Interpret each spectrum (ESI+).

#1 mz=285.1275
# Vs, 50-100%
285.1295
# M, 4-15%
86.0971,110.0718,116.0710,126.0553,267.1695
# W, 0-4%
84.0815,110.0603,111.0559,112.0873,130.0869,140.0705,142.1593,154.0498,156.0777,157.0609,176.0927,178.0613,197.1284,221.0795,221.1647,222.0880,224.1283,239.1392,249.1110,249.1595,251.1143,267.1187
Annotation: Small ions: 157.0609 C6H9N2O3+, 142.1593 C9H20N+, 130.0869 C6H12NO2+, 126.0553 C6H8NO2+, 116.0710 C5H10NO2+, 111.0559 C5H7N2O+, 110.0603 C6H8NO+, 86.0971 C5H12N+, 84.0815 C5H10N+. Commonly read as 86.0971 (leucine or isoleucine immonium), 84.0815 (lysine or pipecolate immonium), though other structures fit. It comes off at 189 s.

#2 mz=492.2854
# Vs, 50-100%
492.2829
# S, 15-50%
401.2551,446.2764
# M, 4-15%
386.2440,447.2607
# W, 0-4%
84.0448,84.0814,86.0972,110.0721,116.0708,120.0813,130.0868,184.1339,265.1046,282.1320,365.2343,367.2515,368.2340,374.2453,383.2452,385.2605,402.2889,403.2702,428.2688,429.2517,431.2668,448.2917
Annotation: Small ions: 116.0708 C5H10NO2+, 86.0972 C5H12N+, 84.0814 C5H10N+. It comes off at 189 s.

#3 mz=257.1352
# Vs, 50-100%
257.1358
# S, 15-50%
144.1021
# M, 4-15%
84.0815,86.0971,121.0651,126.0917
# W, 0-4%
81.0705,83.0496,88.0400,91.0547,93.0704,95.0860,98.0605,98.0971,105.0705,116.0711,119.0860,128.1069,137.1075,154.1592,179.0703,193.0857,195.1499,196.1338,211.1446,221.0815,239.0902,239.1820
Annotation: Small ions: 105.0705 C8H9+. It comes off at 190 s.

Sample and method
Organism: Mus musculus
Instrument: Q Exactive
Study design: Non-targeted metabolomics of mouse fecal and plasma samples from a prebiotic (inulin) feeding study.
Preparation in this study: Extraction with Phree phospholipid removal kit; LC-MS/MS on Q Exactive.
Sample: material: feces; treatment: inulin prebiotic; extract: Phree phospholipid removal kit
Project: Plasma and Fecal Samples
Tags: metabolomics, plasma
